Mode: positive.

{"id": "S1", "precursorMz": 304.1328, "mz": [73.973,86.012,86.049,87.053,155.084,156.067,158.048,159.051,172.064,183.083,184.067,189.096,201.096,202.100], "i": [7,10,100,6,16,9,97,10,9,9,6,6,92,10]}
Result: Tentative formulas, best first: C12H22N3O4S+ 0.09. Observed at 35 s.

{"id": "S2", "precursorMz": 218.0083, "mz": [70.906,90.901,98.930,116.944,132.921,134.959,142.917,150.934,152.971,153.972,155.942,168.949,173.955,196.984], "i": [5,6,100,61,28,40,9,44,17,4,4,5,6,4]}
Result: Likely inorganic or metal-containing ion. Estimated probability 0.80. Observed at 119 s.

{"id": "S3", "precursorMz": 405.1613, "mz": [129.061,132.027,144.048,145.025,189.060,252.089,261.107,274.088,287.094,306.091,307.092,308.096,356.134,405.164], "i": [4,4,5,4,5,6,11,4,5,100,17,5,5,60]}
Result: Tentative formulas, best first: C19H25N4O4S+ 0.18. Observed at 137 s.

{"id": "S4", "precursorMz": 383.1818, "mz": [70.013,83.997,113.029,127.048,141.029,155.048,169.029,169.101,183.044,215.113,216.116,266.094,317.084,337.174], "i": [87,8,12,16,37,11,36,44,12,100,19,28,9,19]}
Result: Mass differences fit CH2O2 to 337.174. Observed at 138 s.

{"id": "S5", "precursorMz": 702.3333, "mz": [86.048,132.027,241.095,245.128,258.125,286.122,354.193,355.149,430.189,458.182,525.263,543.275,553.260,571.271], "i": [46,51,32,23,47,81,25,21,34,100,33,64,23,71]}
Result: No annotation. Observed at 164 s.

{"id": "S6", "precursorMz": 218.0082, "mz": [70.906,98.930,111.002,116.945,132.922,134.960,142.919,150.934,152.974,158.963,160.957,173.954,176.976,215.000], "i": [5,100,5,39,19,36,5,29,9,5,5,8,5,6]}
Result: Likely inorganic or metal-containing ion. Estimated probability 0.80. Observed at 171 s.

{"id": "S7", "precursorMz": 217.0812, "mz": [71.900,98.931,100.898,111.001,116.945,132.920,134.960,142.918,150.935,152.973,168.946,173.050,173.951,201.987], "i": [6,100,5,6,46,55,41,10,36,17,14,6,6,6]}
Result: Likely inorganic or metal-containing ion. Estimated probability 0.80. Observed at 172 s.

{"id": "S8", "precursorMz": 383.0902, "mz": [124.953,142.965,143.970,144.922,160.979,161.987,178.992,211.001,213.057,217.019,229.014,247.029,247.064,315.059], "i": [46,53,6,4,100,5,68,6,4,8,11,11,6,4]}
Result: Tentative formulas, best first: C16H19N2O7S+ 0.16. Observed at 192 s.

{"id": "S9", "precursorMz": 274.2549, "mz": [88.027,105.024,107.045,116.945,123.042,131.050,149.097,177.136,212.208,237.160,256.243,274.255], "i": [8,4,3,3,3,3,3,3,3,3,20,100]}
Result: Mass differences fit H2O to 256.243. Observed at 262 s.

{"id": "S10", "precursorMz": 740.5235, "mz": [120.924,163.976,575.503,577.518,578.521,597.485,598.491,599.500,600.505,603.535,695.469,697.482,738.510,740.521], "i": [32,100,26,30,21,28,15,24,12,16,16,18,22,46], "ion": ["","C3H3NO5P+","","","","","C33H70NNaO4P+","C37H68NaO4+","","","","C37H71NaO8P+ (loss of C2H5N)","","precursor"]}
Result: A weak lead: PE 34:1, C39H76NO8P, [M+Na]+. Estimated probability 0.66. Observed at 385 s.

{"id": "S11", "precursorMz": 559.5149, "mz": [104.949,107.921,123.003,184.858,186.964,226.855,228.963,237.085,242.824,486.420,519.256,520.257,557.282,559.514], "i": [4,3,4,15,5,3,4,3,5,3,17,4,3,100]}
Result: Likely inorganic or metal-containing ion. Estimated probability 0.80. Observed at 552 s.

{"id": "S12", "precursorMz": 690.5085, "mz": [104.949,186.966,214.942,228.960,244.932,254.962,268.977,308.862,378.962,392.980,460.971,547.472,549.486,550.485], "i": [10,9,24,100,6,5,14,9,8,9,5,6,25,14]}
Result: Likely inorganic or metal-containing ion. Estimated probability 0.80. Observed at 561 s.

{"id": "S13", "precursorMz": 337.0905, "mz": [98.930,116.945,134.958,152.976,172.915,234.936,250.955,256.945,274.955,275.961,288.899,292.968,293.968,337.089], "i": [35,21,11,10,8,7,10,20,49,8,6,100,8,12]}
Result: Likely metal adduct ion. Estimated probability 0.56. Observed at 585 s.

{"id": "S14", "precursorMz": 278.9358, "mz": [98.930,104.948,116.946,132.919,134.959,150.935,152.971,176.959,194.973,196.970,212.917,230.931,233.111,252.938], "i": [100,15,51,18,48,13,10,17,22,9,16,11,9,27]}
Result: Likely inorganic or metal-containing ion. Estimated probability 0.80. Observed at 601 s.

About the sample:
Species: Photobacterium galatheae
Mass spectrometer: impact HD
Preparation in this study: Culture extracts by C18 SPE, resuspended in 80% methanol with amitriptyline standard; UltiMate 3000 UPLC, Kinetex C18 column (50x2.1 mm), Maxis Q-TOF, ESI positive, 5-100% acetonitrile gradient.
Strain: DSM 100496
Setting: growth temperature 28 C
Medium: DSMZ medium 514
Extract: water
Data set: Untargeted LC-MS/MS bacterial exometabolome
